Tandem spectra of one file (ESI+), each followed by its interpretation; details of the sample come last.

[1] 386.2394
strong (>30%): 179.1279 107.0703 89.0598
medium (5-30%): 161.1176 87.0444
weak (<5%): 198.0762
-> Ranked ion formulas (unconfirmed): C16H36NO9+ 0.50. Top candidate: [M+NH4]+ of C16H32O9. Assuming C16H36NO9+: peaks explained: 198.0762 C9H12NO4+, 179.1279 C8H19O4+, 161.1176 C8H17O3+, 107.0703 C4H11O3+, 89.0598 C4H9O2+, 87.0444 C4H7O2+. Retention 0.7 min.

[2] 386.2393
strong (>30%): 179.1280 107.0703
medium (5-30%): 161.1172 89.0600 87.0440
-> Ranked ion formulas (unconfirmed): C16H36NO9+ 0.79. Top candidate: [M+NH4]+ of C16H32O9. Assuming C16H36NO9+: fragment formulas: 179.1280 C8H19O4+, 161.1172 C8H17O3+, 107.0703 C4H11O3+, 89.0600 C4H9O2+, 87.0440 C4H7O2+. Retention 0.8 min.

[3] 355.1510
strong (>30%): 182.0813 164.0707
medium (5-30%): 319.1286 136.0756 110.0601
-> Tentative composition C16H23N2O7+. Another ion of the same compound would help confirm this. Retention 0.9 min.
Peak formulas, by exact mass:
319.1286 C16H19N2O5+ (2 H2O lost)
182.0813 C9H12NO3+
164.0707 C9H10NO2+
136.0756 C8H10NO+
110.0601 C6H8NO+

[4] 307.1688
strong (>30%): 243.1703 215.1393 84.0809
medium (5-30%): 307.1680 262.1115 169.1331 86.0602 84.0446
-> Ranked ion formulas (unconfirmed): C13H27N2O4S+ 0.80. Top candidate: [M+H]+ of C13H26N2O4S. Assuming C13H27N2O4S+: fragments: 262.1115 C11H20NO4S+, 243.1703 C12H23N2O3+, 215.1393 C10H19N2O3+, 169.1331 C9H17N2O+, 86.0602 C4H8NO+, 84.0809 C5H10N+, 84.0446 C4H6NO+. Retention 1.0 min.

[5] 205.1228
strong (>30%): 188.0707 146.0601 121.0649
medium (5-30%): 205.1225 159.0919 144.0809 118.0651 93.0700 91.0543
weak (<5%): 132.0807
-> The ion is C13H17O2+. This scan alone may not settle the call. Much of the strong signal is not assigned to this ion. Retention 1.3 min.

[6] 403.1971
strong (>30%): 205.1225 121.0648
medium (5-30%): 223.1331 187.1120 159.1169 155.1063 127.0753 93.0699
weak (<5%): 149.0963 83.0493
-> Likely formula C19H30O9 ([M+H]+, ion C19H31O9+). Retention 1.3 min.
Peak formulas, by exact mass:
223.1331 C13H19O3+
205.1225 C13H17O2+
187.1120 C13H15O+
159.1169 C12H15+
155.1063 C9H15O2+
149.0963 C10H13O+
127.0753 C7H11O2+
121.0648 C8H9O+
93.0699 C7H9+
83.0493 C5H7O+

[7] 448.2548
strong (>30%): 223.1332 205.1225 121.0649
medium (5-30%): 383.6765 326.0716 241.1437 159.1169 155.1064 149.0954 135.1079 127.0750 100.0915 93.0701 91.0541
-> Tentative composition C21H38NO9+. Retention 1.3 min.
Peak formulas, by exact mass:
241.1437 C13H21O4+
223.1332 C13H19O3+
205.1225 C13H17O2+
159.1169 C12H15+
155.1064 C9H15O2+
149.0954 C10H13O+
127.0750 C7H11O2+
121.0649 C8H9O+
93.0701 C7H9+
91.0541 C7H7+

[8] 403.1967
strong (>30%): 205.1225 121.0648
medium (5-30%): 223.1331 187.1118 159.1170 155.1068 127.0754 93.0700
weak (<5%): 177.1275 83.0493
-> Likely formula C19H30O9 ([M+H]+, ion C19H31O9+). Retention 1.4 min.
Peak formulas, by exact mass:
223.1331 C13H19O3+
205.1225 C13H17O2+
187.1118 C13H15O+
177.1275 C12H17O+
159.1170 C12H15+
155.1068 C9H15O2+
127.0754 C7H11O2+
121.0648 C8H9O+
93.0700 C7H9+
83.0493 C5H7O+

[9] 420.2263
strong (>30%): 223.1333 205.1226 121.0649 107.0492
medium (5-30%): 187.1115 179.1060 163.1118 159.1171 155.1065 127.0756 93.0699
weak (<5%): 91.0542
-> Fragments with one fitting formula: 163.1118 C11H15O+, 159.1171 C12H15+, 155.1065 C9H15O2+, 127.0756 C7H11O2+, 121.0649 C8H9O+, 107.0492 C7H7O+, 93.0699 C7H9+. Retention 1.5 min.

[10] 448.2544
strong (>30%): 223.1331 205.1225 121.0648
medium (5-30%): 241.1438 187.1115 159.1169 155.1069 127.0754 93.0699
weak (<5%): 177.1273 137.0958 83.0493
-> Tentative composition C21H38NO9+. Retention 1.5 min.
Peak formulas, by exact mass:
241.1438 C13H21O4+
223.1331 C13H19O3+
205.1225 C13H17O2+
187.1115 C13H15O+
177.1273 C12H17O+
159.1169 C12H15+
155.1069 C9H15O2+
137.0958 C9H13O+
127.0754 C7H11O2+
121.0648 C8H9O+
93.0699 C7H9+
83.0493 C5H7O+

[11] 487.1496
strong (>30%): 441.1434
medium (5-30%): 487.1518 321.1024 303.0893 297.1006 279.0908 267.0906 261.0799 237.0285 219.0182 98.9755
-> Losses from the precursor: CH2O2 to 441.1434. Ranked ion formulas (unconfirmed): C19H27N4O9S+ 0.36. Retention 1.5 min.

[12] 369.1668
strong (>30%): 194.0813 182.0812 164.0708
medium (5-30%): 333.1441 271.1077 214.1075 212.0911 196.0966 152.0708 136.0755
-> Fragments with one fitting formula: 152.0708 C8H10NO2+, 136.0755 C8H10NO+. Ranked ion formulas (unconfirmed): C17H25N2O7+ 0.18. Retention 1.5 min.

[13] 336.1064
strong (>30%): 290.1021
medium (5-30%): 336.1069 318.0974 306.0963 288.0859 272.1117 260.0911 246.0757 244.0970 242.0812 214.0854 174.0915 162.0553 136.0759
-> Likely formula C16H17NO7 ([M+H]+, ion C16H18NO7+). Retention 1.6 min.
Peak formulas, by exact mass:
336.1069 precursor
318.0974 C16H16NO6+ (H2O lost)
306.0963 C15H16NO6+ (CH2O lost)
290.1021 C15H16NO5+ (CH2O2 lost)
288.0859 C15H14NO5+ (CH4O2 lost)
260.0911 C14H14NO4+ (C2H4O3 lost)
246.0757 C13H12NO4+ (C3H6O3 lost)
244.0970 C14H14NO3+ (C2H4O4 lost)
242.0812 C14H12NO3+ (C2H6O4 lost)
174.0915 C11H12NO+
162.0553 C9H8NO2+
136.0759 C8H10NO+
Candidates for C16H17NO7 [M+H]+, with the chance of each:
13% Salfredin A7, CC(C(=O)O)C1Cc2c(cc3c(c2O)CN(C(C)C(=O)O)C3=O)O1
3% CCN1C(=O)c2c(cc3c(c2O)OCO3)C2=CC(O)C(O)C(O)C21
84% something else

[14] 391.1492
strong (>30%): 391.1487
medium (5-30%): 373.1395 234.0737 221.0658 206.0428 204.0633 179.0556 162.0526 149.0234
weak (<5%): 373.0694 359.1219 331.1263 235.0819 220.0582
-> Losses from the precursor: H2O to 373.1395, CH4O to 359.1219. Ranked ion formulas (unconfirmed): C15H29NaO8P+ 0.76; C19H23N2O7+ 0.20. Top candidate: [M+Na]+ of C15H29O8P. Assuming C15H29NaO8P+: fragments: 373.1395 C15H27NaO7P+, 359.1219 C14H25NaO7P+, 149.0234 C8H5O3+. Retention 1.6 min.

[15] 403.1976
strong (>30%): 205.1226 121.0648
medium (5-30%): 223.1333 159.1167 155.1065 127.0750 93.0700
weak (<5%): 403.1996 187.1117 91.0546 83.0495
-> Likely formula C19H30O9 ([M+H]+, ion C19H31O9+). Retention 1.6 min.
Peak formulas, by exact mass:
403.1996 precursor
223.1333 C13H19O3+
205.1226 C13H17O2+
187.1117 C13H15O+
159.1167 C12H15+
155.1065 C9H15O2+
127.0750 C7H11O2+
121.0648 C8H9O+
93.0700 C7H9+
91.0546 C7H7+
83.0495 C5H7O+

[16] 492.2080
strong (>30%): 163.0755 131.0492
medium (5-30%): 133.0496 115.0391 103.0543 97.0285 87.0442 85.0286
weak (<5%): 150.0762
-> Tentatively COc1cc(C=CCO)ccc1OC1OC(COC2OCC(O)(CO)C2O)C(O)C(O)C1O or a related isomer (C21H30O12, [M+NH4]+). Retention 1.6 min.
Peak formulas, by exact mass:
163.0755 C10H11O2+
150.0762 C5H12NO4+
133.0496 C5H9O4+
131.0492 C9H7O+
115.0391 C5H7O3+
103.0543 C8H7+
97.0285 C5H5O2+
87.0442 C4H7O2+
85.0286 C4H5O2+
Candidates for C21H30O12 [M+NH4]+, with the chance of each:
6% COc1cc(C=CCO)ccc1OC1OC(CO)C(O)C(OC2OCC(O)(CO)C2O)C1O
4% COc1cc(C=CCOC2OC(COC3OCC(O)(CO)C3O)C(O)C(O)C2O)ccc1O
4% COc1cc(C=CCO)ccc1OC1OC(COC2OCC(O)(CO)C2O)C(O)C(O)C1O
86% something else

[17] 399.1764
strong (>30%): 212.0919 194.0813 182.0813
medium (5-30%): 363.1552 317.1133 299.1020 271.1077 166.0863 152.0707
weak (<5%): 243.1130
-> Tentative composition C18H27N2O8+. Retention 1.6 min.
Peak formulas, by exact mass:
363.1552 C18H23N2O6+ (2 H2O lost)
317.1133 C16H17N2O5+ (C2H10O3 lost)
299.1020 C16H15N2O4+
271.1077 C15H15N2O3+
212.0919 C10H14NO4+
194.0813 C10H12NO3+
182.0813 C9H12NO3+
166.0863 C9H12NO2+
152.0707 C8H10NO2+

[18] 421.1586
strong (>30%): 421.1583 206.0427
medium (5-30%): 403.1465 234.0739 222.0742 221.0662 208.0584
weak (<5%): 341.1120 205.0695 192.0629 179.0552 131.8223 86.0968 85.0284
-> Tentative composition C18H26N2NaO8+. Retention 1.7 min.
Peak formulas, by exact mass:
421.1583 precursor
403.1465 C18H24N2NaO7+ (H2O lost)
234.0739 C10H13NNaO4+
222.0742 C9H13NNaO4+
221.0662 C8H13O7+
208.0584 C8H11NNaO4+
206.0427 C8H9NNaO4+
192.0629 C8H11NNaO3+
179.0552 C6H11O6+
86.0968 C5H12N+
85.0284 C4H5O2+

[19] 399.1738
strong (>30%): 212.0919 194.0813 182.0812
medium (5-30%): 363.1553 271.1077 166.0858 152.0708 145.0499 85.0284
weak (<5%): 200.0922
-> Fragments with one fitting formula: 152.0708 C8H10NO2+, 145.0499 C6H9O4+, 85.0284 C4H5O2+. Retention 1.7 min.

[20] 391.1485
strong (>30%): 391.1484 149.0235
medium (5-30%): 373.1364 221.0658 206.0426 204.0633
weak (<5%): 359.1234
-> Ranked ion formulas (unconfirmed): C17H24N2NaO7+ 0.17. Retention 1.8 min.

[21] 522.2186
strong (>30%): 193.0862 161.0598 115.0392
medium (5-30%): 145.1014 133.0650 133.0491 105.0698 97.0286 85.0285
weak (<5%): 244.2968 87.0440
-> Tentatively COc1cc(C=CCO)cc(OC)c1OC1OC(CO)C(O)C(O)C1OC1OCC(O)(CO)C1O or a related isomer (C22H32O13, [M+NH4]+). Class: Organooxygen compounds. Retention 1.9 min.
Peak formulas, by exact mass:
193.0862 C11H13O3+
161.0598 C10H9O2+
145.1014 C11H13+
133.0650 C9H9O+
133.0491 C5H9O4+
115.0392 C5H7O3+
105.0698 C8H9+
97.0286 C5H5O2+
87.0440 C4H7O2+
85.0285 C4H5O2+
Candidates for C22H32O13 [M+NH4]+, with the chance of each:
28% Tinosinen, COc1cc(C=CCO)cc(OC)c1OC1OC(CO)C(O)C(OC2OCC(O)(CO)C2O)C1O
19% COc1cc(C=CCO)cc(OC)c1OC1OC(CO)C(O)C(O)C1OC1OCC(O)(CO)C1O
5% COc1cc(C=CCO)cc(OC2OC(CO)C(O)C(O)C2OC2OCC(O)(CO)C2O)c1OC
5% COc1cc(C=CCO)cc(OC)c1OC1OCC(O)(COC2OC(CO)C(O)C(O)C2O)C1O
5% COc1cc(C=CCO)cc(OC)c1OC1OC(COC2OCC(O)(CO)C2O)C(O)C(O)C1O
38% something else

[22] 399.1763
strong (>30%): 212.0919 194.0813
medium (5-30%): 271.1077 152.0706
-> Likely formula C18H26N2O8 ([M+H]+, ion C18H27N2O8+). Retention 1.9 min.
Peak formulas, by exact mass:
271.1077 C15H15N2O3+
212.0919 C10H14NO4+
194.0813 C10H12NO3+
152.0706 C8H10NO2+

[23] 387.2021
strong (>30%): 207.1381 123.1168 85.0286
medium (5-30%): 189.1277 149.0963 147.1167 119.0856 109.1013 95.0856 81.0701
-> Likely formula C19H30O8 ([M+H]+, ion C19H31O8+). Class: Prenol lipids. Retention 1.9 min.
Peak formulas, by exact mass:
207.1381 C13H19O2+
189.1277 C13H17O+
149.0963 C10H13O+
147.1167 C11H15+
123.1168 C9H15+
119.0856 C9H11+
109.1013 C8H13+
95.0856 C7H11+
85.0286 C4H5O2+
81.0701 C6H9+
Candidates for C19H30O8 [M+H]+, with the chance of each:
32% CC(=O)C=C(O)C1=C(C)CC(OC2OC(CO)C(O)C(O)C2O)CC1(C)C
11% CC(=O)C=CC12OC1(C)CC(OC1OC(CO)C(O)C(O)C1O)CC2(C)C
4% Citroside A, CC(=O)C=C=C1C(C)(C)CC(O)CC1(C)OC1OC(CO)C(O)C(O)C1O
53% something else

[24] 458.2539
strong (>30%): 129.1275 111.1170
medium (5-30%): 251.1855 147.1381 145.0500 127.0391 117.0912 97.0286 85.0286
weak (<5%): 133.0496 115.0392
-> Ranked ion formulas (unconfirmed): C26H36NO6+ 0.89. Assuming C26H36NO6+: peaks explained: 251.1855 C12H27O5+, 147.1381 C8H19O2+, 145.0500 C6H9O4+, 133.0496 C5H9O4+, 129.1275 C8H17O+, 127.0391 C6H7O3+, 117.0912 C6H13O2+, 115.0392 C5H7O3+, 111.1170 C8H15+, 97.0286 C5H5O2+, 85.0286 C4H5O2+. Retention 2.1 min.

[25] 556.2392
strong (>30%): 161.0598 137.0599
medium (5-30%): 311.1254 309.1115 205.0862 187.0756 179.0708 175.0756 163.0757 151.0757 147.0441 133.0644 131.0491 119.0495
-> Tentatively COc1cc(C(OC2OC(CO)C(O)C(O)C2O)C(CO)Oc2ccc(C=CCO)cc2OC)ccc1O or a related isomer (C26H34O12, [M+NH4]+). Retention 2.2 min.
Peak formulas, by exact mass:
205.0862 C12H13O3+
187.0756 C12H11O2+
179.0708 C10H11O3+
175.0756 C11H11O2+
163.0757 C10H11O2+
161.0598 C10H9O2+
151.0757 C9H11O2+
147.0441 C9H7O2+
137.0599 C8H9O2+
133.0644 C9H9O+
131.0491 C9H7O+
119.0495 C8H7O+
Candidates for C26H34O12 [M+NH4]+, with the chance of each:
30% Citrusin A, COc1cc(C=CCO)ccc1OC(CO)C(O)c1ccc(OC2OC(CO)C(O)C(O)C2O)c(OC)c1
13% COc1ccc(C(OC2OC(CO)C(O)C(O)C2O)C(CO)Oc2ccc(C=CCO)cc2OC)cc1O
11% COc1cc(C(OC2OC(CO)C(O)C(O)C2O)C(CO)Oc2ccc(C=CCO)cc2OC)ccc1O
7% COc1cc(C(O)C(CO)Oc2ccc(C=CCOC3OC(CO)C(O)C(O)C3O)cc2OC)ccc1O
7% COc1cc(C(O)C(COC2OC(CO)C(O)C(O)C2O)Oc2ccc(C=CCO)cc2OC)ccc1O
32% something else

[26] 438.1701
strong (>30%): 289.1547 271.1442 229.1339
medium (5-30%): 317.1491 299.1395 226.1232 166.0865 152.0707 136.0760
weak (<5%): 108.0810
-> Ranked ion formulas (unconfirmed): C20H28N3O6S+ 0.73. Top candidate: [M+H]+ of C20H27N3O6S. Assuming C20H28N3O6S+: fragments: 317.1491 C17H21N2O4+, 299.1395 C17H19N2O3+, 289.1547 C16H21N2O3+, 271.1442 C16H19N2O2+, 229.1339 C14H17N2O+, 226.1232 C15H16NO+, 166.0865 C9H12NO2+, 152.0707 C8H10NO2+, 136.0760 C8H10NO+, 108.0810 C7H10N+. Retention 2.3 min.

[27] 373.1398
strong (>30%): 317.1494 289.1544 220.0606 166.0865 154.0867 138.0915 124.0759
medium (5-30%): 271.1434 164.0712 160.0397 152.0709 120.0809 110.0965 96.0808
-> Reads as metal adduct ion. Retention 2.3 min.

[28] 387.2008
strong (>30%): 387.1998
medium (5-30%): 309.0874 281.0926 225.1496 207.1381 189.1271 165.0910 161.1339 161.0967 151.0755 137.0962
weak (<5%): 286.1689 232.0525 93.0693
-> Tentative composition C19H31O8+. Retention 2.3 min.
Peak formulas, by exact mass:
387.1998 precursor
225.1496 C13H21O3+
207.1381 C13H19O2+
189.1271 C13H17O+
165.0910 C10H13O2+
161.0967 C11H13O+
151.0755 C9H11O2+
137.0962 C9H13O+
93.0693 C7H9+

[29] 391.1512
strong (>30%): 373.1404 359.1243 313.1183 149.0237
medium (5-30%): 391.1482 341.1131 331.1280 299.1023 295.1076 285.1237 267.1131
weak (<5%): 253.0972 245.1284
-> Likely formula C19H22N2O7 ([M+H]+, ion C19H23N2O7+). Retention 2.4 min.
Peak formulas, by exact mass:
391.1482 precursor
373.1404 C19H21N2O6+ (H2O lost)
359.1243 C18H19N2O6+ (CH4O lost)
341.1131 C18H17N2O5+ (CH6O2 lost)
331.1280 C17H19N2O5+ (C2H4O2 lost)
313.1183 C17H17N2O4+ (C2H6O3 lost)
299.1023 C16H15N2O4+ (C3H8O3 lost)
295.1076 C17H15N2O3+ (C2H8O4 lost)
285.1237 C16H17N2O3+
267.1131 C16H15N2O2+
253.0972 C15H13N2O2+
245.1284 C14H17N2O2+
149.0237 C8H5O3+
Candidates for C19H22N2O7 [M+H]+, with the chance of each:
16% Cc1c(C=O)[nH]c(Cc2[nH]c(C(=O)O)c(C)c2CCC(=O)O)c1CCC(=O)O
84% something else

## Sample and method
Species: Cucumis melo
MS platform: Q Exactive
Material: leaf 5
Treatment: uninoculated control
Title: bacterized plants
Tags: Bacterized plants
